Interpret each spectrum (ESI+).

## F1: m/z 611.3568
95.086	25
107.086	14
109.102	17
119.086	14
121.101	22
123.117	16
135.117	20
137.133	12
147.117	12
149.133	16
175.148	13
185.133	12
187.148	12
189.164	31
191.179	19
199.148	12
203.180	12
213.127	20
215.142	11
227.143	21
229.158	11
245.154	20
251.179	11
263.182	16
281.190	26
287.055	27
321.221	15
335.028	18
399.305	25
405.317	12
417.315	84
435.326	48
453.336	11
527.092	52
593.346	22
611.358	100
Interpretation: Neutral losses: H2O to 593.346, C6H8O6 to 435.326. Tentative composition C36H51O8+. (p = 0.77). Eluted at 6.6 min.

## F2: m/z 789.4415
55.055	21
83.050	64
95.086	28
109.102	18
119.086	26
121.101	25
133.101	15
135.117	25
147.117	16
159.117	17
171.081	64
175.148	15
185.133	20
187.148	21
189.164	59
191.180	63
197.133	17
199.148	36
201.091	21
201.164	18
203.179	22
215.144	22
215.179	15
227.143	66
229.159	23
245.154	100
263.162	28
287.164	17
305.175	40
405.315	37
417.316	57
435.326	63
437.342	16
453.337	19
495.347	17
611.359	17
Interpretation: Fragments: 245.154 C16H21O2+, 227.143 C16H19O+, 171.081 C12H11O+. C43H65O13+; most likely C43H64O13 as [M+H]+. No structure assigned. Class: Prenol lipids. (p = 0.78). Eluted at 6.7 min.

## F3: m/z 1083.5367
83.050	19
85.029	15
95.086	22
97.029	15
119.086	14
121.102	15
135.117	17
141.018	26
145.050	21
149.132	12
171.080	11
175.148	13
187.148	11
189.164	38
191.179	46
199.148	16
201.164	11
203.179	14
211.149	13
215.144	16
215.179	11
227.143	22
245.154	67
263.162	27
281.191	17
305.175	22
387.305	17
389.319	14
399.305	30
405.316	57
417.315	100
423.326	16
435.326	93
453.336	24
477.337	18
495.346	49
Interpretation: Tentative composition C54H83O22+. Class: Prenol lipids. (p = 0.75). Eluted at 6.7 min.

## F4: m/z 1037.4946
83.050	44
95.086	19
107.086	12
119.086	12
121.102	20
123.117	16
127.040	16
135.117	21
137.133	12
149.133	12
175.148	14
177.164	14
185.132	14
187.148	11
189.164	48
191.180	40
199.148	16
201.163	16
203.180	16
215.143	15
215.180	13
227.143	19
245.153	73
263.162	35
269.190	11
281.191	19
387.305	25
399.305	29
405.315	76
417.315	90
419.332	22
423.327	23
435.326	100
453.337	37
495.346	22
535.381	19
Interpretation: C50H78NaO21+; most likely C50H78O21 as [M+Na]+. No structure assigned. Class: Prenol lipids. This ion alone may not settle the call. (p = 0.87). Eluted at 6.7 min.

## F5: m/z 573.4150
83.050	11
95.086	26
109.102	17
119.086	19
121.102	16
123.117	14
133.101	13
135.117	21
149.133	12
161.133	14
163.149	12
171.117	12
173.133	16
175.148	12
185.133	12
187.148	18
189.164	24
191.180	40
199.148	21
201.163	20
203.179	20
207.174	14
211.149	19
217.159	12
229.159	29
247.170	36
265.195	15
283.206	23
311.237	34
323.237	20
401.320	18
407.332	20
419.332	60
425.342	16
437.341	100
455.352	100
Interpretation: C35H57O6+; most likely C35H56O6 as [M+H]+. No structure assigned. Class: Prenol lipids. (p = 0.79). Eluted at 6.9 min.
Possible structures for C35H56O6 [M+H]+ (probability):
  22-Angeloylbarringtogenol C, CC=C(C)C(=O)OC1C(O)C(C)(C)CC2C3=CCC4C5(C)CCC(O)C(C)(C)C5CCC4(C)C3(C)CC(O)C21CO: 5%
  CC=C(C)C(=O)OCC12C(O)CC(C)(C)CC1C1=CCC3C4(C)CCC(O)C(C)(C)C4CCC3(C)C1(C)C(O)C2O: 5%
  not listed: 90%

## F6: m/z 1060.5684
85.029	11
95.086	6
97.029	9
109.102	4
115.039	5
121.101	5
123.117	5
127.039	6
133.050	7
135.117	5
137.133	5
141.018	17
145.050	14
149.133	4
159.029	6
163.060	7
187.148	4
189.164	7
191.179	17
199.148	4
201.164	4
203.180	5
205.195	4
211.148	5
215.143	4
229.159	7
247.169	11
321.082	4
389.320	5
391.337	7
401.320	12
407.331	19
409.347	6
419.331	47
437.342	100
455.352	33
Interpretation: Tentatively CC=C(C)C(=O)OC1CC(C)(C)CC2C3=CCC4C5(C)CCC(OC6OC(C(=O)O)C(O)C(OC7OCC(O)C(O)C7O)C6OC6OC(CO)C(O)C(O)C6O)C(C)(C)C5CCC4(C)C3(C)C(O)C(O)C12CO or a related isomer (C52H82O21, [M+NH4]+). (p = 0.52). Eluted at 6.9 min.

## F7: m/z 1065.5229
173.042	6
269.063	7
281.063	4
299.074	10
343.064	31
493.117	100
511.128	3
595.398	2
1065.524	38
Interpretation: C52H82NaO21+; most likely C52H82O21 as [M+Na]+. No structure assigned. (p = 0.96). Eluted at 6.9 min.
Possible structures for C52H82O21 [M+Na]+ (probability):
  CC=C(C)C(=O)OC1CC(C)(C)CC2C3=CCC4C5(C)CCC(OC6OC(C(=O)O)C(O)C(OC7OCC(O)C(O)C7O)C6OC6OC(CO)C(O)C(O)C6O)C(C)(C)C5CCC4(C)C3(C)C(O)C(O)C12CO: 14%
  not listed: 86%

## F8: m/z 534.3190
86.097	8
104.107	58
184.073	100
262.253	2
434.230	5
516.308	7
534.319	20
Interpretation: Probably PC 18:2, C26H48NO8P, as [M+H]+. (p = 0.88). Eluted at 7.0 min.

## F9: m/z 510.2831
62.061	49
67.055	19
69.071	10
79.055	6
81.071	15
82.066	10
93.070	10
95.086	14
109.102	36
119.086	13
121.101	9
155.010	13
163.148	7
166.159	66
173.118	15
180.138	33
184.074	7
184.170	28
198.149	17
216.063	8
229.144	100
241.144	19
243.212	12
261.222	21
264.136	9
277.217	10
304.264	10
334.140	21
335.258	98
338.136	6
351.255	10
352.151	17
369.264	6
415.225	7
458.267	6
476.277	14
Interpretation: Low-mass fragments fit 173.118 C9H17O3+, 166.159 C11H20N+, 109.102 C8H13+, 81.071 C6H9+, 67.055 C5H7+. Candidate ion formulas, none certain: C23H45NO9P+ 0.59. If right, neutral C23H44NO9P, [M+H]+. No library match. Eluted at 7.0 min.

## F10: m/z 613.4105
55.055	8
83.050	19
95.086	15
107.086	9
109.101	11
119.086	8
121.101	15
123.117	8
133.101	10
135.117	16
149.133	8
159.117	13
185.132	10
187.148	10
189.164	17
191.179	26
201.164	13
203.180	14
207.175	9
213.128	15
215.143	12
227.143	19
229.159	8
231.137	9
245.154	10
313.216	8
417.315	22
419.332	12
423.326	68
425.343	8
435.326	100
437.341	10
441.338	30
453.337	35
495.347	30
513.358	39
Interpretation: C37H57O7+; most likely C37H56O7 as [M+H]+. No structure assigned. (p = 0.84). Eluted at 7.1 min.

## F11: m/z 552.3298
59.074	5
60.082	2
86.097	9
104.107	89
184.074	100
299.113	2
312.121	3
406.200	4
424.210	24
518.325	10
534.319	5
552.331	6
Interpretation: Assigned ions: 424.210 C18H35NO8P+, 184.074 C5H15NO4P+, 104.107 C5H14NO+, 86.097 C5H12N+. Tentatively the lipid LPC 18:2;O2 (C26H50NO9P, [M+H]+). (p = 0.91). Eluted at 7.1 min.

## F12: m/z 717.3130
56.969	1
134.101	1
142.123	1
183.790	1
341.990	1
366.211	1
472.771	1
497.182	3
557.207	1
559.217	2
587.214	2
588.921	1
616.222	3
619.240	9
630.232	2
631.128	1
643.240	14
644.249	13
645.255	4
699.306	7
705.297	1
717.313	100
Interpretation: Low-mass fragments fit 142.123 C8H16NO+. Candidate ion formulas, none certain: C38H45N4O10+ 0.13. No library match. Eluted at 7.3 min.

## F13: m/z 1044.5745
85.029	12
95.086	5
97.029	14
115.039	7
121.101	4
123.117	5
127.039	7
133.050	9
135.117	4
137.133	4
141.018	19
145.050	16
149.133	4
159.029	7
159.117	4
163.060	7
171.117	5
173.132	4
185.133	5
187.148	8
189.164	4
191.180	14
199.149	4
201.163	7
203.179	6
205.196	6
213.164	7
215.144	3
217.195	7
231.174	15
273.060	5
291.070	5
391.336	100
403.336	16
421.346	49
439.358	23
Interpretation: Peaks explained: 439.358 C30H47O2+, 391.336 C29H43+, 141.018 C6H5O4+. C52H86NO20+; most likely C52H82O20 as [M+NH4]+. No structure assigned. Class: Prenol lipids. (p = 0.83). Eluted at 7.3 min.
Possible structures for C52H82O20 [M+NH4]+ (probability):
  CC=C(C)C(=O)OC1CC(C)(C)CC2C3=CCC4C5(C)CCC(OC6OC(C(=O)O)C(O)C(OC7OC(CO)C(O)C(O)C7O)C6O)C(C)(C)C5CCC4(C)C3(C)CC(O)C12COC1OCC(O)C(O)C1O: 14%
  not listed: 86%

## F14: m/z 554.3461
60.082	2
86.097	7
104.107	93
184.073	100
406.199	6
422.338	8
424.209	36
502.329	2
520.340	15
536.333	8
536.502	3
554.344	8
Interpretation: Tentatively the lipid PC 18:0;O (C26H52NO9P, [M+H]+). (p = 0.89). Eluted at 7.4 min.

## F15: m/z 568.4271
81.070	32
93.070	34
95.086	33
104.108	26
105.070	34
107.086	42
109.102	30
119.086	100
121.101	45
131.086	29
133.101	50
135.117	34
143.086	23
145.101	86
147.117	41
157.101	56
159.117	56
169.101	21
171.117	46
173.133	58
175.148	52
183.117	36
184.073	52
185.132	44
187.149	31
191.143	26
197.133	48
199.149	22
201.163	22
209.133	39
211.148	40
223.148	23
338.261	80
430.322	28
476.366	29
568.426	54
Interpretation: Low-mass fragments fit 173.133 C13H17+, 159.117 C12H15+, 157.101 C12H13+, 145.101 C11H13+, 119.086 C9H11+. Candidate ion formulas, none certain: C38H54N3O+ 0.41. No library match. Eluted at 7.4 min.

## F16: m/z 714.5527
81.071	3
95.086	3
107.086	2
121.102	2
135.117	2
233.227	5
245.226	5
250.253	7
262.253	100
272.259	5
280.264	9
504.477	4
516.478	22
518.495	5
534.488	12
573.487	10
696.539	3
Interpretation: Neutral losses: C6H12O6 to 534.488. Tentatively the lipid HexCer 34:2;O3 (C40H75NO9, [M+H]+). (p = 0.63). Eluted at 7.5 min.

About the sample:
Species: Eryngium yuccifolium
Mass spectrometer: Orbitrap Fusion
Study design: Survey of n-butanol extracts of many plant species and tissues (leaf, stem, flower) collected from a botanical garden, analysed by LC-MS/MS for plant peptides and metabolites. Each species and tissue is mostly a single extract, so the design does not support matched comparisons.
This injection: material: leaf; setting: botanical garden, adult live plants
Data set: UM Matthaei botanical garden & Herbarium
